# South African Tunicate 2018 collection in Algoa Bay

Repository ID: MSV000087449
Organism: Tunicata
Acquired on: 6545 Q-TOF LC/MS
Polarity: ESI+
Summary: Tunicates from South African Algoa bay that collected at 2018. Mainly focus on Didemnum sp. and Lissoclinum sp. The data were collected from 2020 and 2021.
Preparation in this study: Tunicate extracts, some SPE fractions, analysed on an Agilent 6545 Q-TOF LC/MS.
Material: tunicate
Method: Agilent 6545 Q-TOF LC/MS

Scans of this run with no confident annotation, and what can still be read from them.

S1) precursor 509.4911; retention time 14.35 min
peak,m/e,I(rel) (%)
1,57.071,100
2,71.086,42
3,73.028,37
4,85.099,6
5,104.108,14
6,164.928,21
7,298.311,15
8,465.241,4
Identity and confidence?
Small ions: 73.028 C3H5O2+, 71.086 C5H11+, 57.071 C4H9+.

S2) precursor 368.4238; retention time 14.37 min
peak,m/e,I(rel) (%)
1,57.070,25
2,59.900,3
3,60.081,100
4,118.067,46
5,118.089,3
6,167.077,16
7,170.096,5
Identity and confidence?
Tentatively docosyl(trimethyl)azanium, CCCCCCCCCCCCCCCCCCCCCC[N+](C)(C)C or a related isomer (C25H54N, [M]+). Likely class: Organonitrogen compounds. (p = 0.52).
Chance of each structure for C25H54N [M]+: 0.42 docosyl(trimethyl)azanium, CCCCCCCCCCCCCCCCCCCCCC[N+](C)(C)C; 0.58 other
Peak assignments: 57.070 = C4H9+; 60.081 = C3H10N+

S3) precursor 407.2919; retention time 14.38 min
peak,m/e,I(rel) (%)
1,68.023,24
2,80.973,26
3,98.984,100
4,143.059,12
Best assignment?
Ion formula probably C21H44O5P+. (p = 0.64).
Peak assignments: 80.973 = H2O3P+; 98.984 = H4O4P+

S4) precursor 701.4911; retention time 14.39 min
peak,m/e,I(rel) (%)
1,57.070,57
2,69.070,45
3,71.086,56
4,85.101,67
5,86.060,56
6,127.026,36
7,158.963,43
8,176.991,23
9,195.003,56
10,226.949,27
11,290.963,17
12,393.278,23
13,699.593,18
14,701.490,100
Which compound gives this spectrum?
Small ions: 86.060 C4H8NO+, 85.101 C6H13+, 71.086 C5H11+, 69.070 C5H9+, 57.070 C4H9+.

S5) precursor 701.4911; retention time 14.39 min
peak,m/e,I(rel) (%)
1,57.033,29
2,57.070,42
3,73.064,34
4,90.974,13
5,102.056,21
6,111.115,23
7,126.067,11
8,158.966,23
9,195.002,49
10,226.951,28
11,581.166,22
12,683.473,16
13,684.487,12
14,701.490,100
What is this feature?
Small ions: 57.070 C4H9+, 57.033 C3H5O+.

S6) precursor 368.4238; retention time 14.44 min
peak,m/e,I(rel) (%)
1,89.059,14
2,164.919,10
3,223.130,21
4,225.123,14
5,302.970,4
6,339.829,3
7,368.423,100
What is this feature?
Ion formula probably C25H54N+. A better scan would help confirm this.

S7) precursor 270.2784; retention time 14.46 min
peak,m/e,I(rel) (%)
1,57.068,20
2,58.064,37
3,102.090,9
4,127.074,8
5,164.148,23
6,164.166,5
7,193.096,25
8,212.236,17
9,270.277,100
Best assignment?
Ion formula probably C17H36NO+. A better scan would help confirm this.

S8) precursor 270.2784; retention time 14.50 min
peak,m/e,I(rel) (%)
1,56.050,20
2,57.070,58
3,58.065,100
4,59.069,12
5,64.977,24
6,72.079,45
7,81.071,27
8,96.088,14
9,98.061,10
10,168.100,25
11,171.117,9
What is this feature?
Likely formula C17H36NO ([M]+, ion C17H36NO+). A better scan would help confirm this. (p = 0.78).
Chance of each structure for C17H36NO [M]+: 0.22 dodecyl-[(E)-3-hydroxyprop-1-enyl]-dimethylazanium, CCCCCCCCCCCC[N+](C)(C)C=CCO; 0.08 dodecyl-dimethyl-(oxiran-2-ylmethyl)azanium, CCCCCCCCCCCC[N+](C)(C)CC1CO1; 0.03 dodecyl-dimethyl-(2-oxopropyl)azanium, CCCCCCCCCCCC[N+](C)(C)CC(C)=O; 0.67 other
Peak assignments: 56.050 = C3H6N+; 57.070 = C4H9+; 58.065 = C3H8N+; 81.071 = C6H9+

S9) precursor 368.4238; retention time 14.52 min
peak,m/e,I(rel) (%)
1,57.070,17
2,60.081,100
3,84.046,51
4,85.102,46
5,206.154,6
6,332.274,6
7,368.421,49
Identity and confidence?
The ion is C25H54N+. Likely class: Organonitrogen compounds. A better scan would help confirm this. (p = 0.90).
Chance of each structure for C25H54N [M]+: 0.30 docosyl(trimethyl)azanium, CCCCCCCCCCCCCCCCCCCCCC[N+](C)(C)C; 0.05 methyltrioctylammonium, CCCCCCCC[N+](C)(CCCCCCCC)CCCCCCCC; 0.65 other
Peak assignments: 57.070 = C4H9+; 60.081 = C3H10N+; 85.102 = C6H13+; 368.421 = C25H54N+ precursor

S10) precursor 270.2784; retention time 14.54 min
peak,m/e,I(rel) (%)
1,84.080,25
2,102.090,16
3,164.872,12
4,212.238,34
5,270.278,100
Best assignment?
Likely formula C17H35NO ([M+H]+, ion C17H36NO+). (p = 0.74).
Peak assignments: 84.080 = C5H10N+; 212.238 = C14H30N+ loss of C3H6O; 270.278 = C17H36NO+ precursor

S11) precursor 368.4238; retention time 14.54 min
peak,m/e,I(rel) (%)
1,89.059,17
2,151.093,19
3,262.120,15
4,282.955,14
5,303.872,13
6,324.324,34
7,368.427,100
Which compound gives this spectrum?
Ion formula probably C25H54N+. A better scan would help confirm this. Some main peaks are unassigned, so the spectrum may be mixed.

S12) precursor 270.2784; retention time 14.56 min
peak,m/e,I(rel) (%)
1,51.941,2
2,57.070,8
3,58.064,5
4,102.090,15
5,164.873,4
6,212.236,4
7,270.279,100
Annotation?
Ion formula probably C17H36NO+.

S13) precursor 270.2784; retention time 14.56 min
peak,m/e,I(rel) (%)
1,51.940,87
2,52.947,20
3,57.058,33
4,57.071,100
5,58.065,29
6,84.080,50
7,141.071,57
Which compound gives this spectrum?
The ion is C17H36NO+. A better scan would help confirm this.

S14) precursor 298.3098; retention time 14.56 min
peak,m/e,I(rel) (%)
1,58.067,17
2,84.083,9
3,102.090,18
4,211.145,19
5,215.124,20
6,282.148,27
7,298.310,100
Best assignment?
Ion formula probably C19H40NO+.

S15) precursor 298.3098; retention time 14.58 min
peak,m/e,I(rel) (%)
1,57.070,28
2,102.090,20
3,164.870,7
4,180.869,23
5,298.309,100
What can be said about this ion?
The ion is C19H40NO+.

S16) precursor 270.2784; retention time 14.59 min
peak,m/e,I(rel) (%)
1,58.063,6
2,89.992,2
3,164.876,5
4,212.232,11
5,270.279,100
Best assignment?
Ion formula probably C17H36NO+. A better scan would help confirm this.

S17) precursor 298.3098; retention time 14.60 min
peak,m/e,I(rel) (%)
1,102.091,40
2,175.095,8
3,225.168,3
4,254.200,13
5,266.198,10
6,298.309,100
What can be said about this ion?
Likely formula C19H39NO ([M+H]+, ion C19H40NO+). (p = 0.73).
Peak assignments: 102.091 = C5H12NO+; 298.309 = C19H40NO+ precursor

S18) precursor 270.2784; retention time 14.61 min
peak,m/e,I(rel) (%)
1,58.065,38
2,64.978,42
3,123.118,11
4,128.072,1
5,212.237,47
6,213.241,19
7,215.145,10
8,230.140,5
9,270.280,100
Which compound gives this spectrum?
Ion formula probably C17H36NO+. (p = 0.65).
Peak assignments: 58.065 = C3H8N+; 212.237 = C14H30N+ loss of C3H6O; 270.280 = C17H36NO+ precursor

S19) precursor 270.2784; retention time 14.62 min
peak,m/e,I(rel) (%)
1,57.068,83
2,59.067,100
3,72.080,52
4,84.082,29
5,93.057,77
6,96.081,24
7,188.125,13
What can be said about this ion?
The ion is C17H36NO+. A better scan would help confirm this. Some main peaks are unassigned, so the spectrum may be mixed.

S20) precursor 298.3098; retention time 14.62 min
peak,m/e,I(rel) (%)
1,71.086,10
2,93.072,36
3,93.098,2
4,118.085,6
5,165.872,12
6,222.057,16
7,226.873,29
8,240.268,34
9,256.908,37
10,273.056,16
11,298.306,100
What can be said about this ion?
Small ions: 71.086 C5H11+.

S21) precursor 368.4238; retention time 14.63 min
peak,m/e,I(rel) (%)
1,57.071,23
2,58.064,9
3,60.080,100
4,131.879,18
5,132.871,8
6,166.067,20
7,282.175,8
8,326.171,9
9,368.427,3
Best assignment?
Likely formula C25H54N ([M]+, ion C25H54N+). Likely class: Organonitrogen compounds. (p = 0.72).
Chance of each structure for C25H54N [M]+: 0.38 docosyl(trimethyl)azanium, CCCCCCCCCCCCCCCCCCCCCC[N+](C)(C)C; 0.62 other
Peak assignments: 57.071 = C4H9+; 58.064 = C3H8N+; 60.080 = C3H10N+; 368.427 = C25H54N+ precursor

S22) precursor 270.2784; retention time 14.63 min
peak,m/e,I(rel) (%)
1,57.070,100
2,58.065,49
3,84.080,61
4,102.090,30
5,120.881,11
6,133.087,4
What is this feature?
Likely formula C17H36NO ([M]+, ion C17H36NO+). (p = 0.86).
Chance of each structure for C17H36NO [M]+: 0.27 dodecyl-[(E)-3-hydroxyprop-1-enyl]-dimethylazanium, CCCCCCCCCCCC[N+](C)(C)C=CCO; 0.10 dodecyl-dimethyl-(oxiran-2-ylmethyl)azanium, CCCCCCCCCCCC[N+](C)(C)CC1CO1; 0.04 dodecyl-dimethyl-(2-oxopropyl)azanium, CCCCCCCCCCCC[N+](C)(C)CC(C)=O; 0.59 other
Peak assignments: 57.070 = C4H9+; 58.065 = C3H8N+; 84.080 = C5H10N+; 102.090 = C5H12NO+

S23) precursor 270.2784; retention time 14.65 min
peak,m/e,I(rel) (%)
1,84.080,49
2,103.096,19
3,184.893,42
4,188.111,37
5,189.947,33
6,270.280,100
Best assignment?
Ion formula probably C17H36NO+.

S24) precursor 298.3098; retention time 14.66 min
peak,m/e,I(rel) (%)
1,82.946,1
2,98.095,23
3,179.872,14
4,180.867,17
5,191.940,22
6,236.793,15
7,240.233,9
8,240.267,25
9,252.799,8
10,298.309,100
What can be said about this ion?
Ion formula probably C19H40NO+.

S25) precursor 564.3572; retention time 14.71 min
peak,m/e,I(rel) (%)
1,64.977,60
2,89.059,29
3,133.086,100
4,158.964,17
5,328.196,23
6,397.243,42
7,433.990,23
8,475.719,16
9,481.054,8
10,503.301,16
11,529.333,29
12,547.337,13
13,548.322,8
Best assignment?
The ion is C24H54NO13+. A better scan would help confirm this.

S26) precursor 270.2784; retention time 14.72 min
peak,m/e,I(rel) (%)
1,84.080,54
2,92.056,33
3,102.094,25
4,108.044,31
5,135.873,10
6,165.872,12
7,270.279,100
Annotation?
Ion formula probably C17H36NO+.

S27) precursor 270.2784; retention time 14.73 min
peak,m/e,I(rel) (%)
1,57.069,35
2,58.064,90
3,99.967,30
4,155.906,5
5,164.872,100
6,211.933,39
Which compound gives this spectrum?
The ion is C17H36NO+. A better scan would help confirm this. Some main peaks are unassigned, so the spectrum may be mixed.

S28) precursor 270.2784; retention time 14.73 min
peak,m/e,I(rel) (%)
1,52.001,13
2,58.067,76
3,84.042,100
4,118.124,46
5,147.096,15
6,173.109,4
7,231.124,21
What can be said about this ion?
The ion is C17H36NO+. A better scan would help confirm this. Some main peaks are unassigned, so the spectrum may be mixed.

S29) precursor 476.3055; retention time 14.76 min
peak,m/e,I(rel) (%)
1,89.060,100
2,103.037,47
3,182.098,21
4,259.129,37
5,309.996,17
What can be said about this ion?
Likely decaethylene glycol, OCCOCCOCCOCCOCCOCCOCCOCCOCCOCCO (C20H42O11, [M+NH4]+).
